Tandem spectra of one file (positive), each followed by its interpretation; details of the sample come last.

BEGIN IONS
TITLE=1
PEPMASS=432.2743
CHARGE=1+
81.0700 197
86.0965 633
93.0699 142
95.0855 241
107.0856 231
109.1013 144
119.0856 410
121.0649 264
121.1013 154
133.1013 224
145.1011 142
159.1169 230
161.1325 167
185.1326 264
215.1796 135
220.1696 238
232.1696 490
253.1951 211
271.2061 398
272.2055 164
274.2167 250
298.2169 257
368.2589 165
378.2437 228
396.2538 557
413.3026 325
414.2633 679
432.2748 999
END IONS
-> [M+H]+ of C25H37NO5; a weak lead is Phomacin B, CC1=CC2C=C(C)C(C)C3C(CC(C)C)NC(=O)C23OC(=O)C=CC(O)CC(CO)C1 or something close to it. Confidence 0.51. Eluted at 318 s.
Possible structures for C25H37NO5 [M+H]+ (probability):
- Phomacin B, CC1=CC2C=C(C)C(C)C3C(CC(C)C)NC(=O)C23OC(=O)C=CC(O)CC(CO)C1 28%
- Phomacin A, CC1=CC2C=C(C)C(C)C3C(CC(C)C)NC(=O)C23OC(=O)C=CC(O)C(O)C(C)C1 13%
- other 59%
Fragment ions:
- 432.2748: C25H38NO5+ (precursor)
- 414.2633: C25H36NO4+ (loss of H2O)
- 396.2538: C25H34NO3+ (loss of 2 H2O)
- 378.2437: C25H32NO2+ (loss of 3 H2O)
- 368.2589: C24H34NO2+ (loss of CH2O2 + H2O)
- 298.2169: C20H28NO+ (loss of C5H10O4)
- 274.2167: C18H28NO+ (loss of C7H10O4)
- 271.2061: C19H27O+ (loss of C6H11NO4)
- 253.1951: C19H25+ (loss of C6H13NO5)
- 232.1696: C15H22NO+
- 220.1696: C14H22NO+
- 215.1796: C16H23+
- 185.1326: C14H17+
- 161.1325: C12H17+
- 159.1169: C12H15+
- 145.1011: C11H13+
- 133.1013: C10H13+
- 121.1013: C9H13+
- 121.0649: C8H9O+
- 119.0856: C9H11+
- 109.1013: C8H13+
- 107.0856: C8H11+
- 95.0855: C7H11+
- 93.0699: C7H9+
- 86.0965: C5H12N+
- 81.0700: C6H9+

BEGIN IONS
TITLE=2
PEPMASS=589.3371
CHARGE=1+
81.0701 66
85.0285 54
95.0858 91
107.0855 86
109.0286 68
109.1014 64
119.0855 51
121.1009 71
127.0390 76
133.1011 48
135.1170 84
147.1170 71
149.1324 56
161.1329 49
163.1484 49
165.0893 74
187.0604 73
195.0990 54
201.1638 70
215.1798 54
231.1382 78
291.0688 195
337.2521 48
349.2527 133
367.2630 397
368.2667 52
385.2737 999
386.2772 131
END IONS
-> C33H49O9+; most likely C33H48O9 as [M+H]+. No structure assigned. Confidence 0.89. Eluted at 318 s.
Fragment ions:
- 385.2737: C25H37O3+
- 367.2630: C25H35O2+
- 349.2527: C25H33O+
- 337.2521: C24H33O+
- 231.1382: C15H19O2+
- 215.1798: C16H23+
- 201.1638: C15H21+
- 187.0604: C8H11O5+
- 163.1484: C12H19+
- 161.1329: C12H17+
- 149.1324: C11H17+
- 147.1170: C11H15+
- 135.1170: C10H15+
- 133.1011: C10H13+
- 127.0390: C6H7O3+
- 121.1009: C9H13+
- 119.0855: C9H11+
- 109.1014: C8H13+
- 109.0286: C6H5O2+
- 107.0855: C8H11+
- 95.0858: C7H11+
- 85.0285: C4H5O2+
- 81.0701: C6H9+

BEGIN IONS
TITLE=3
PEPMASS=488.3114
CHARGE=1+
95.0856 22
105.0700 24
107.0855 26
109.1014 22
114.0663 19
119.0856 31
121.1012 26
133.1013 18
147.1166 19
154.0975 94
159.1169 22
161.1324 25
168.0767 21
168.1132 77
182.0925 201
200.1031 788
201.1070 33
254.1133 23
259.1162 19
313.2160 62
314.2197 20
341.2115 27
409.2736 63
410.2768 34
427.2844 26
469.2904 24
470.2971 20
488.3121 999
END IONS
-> Ranked ion formulas (unconfirmed): C27H42N3O5+ (score 0.74, explains 93%). The first would be C27H41N3O5 as [M+H]+. If C27H42N3O5+: assigned ions: 313.2160 C21H29O2+, 200.1031 C8H14N3O3+, 182.0925 C8H12N3O2+, 168.1132 C8H14N3O+, 154.0975 C7H12N3O+. Eluted at 319 s.

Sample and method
Organism or sample type: Alternaria
MS platform: Q Exactive
Preparation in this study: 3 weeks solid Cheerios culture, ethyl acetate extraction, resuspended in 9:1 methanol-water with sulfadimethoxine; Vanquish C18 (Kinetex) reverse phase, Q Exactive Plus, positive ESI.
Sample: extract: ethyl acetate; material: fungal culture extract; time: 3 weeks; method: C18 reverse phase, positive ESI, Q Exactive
Title: Chemical and Genetic Fungal Diversity
Keywords: LCMS, ALTERNARIA
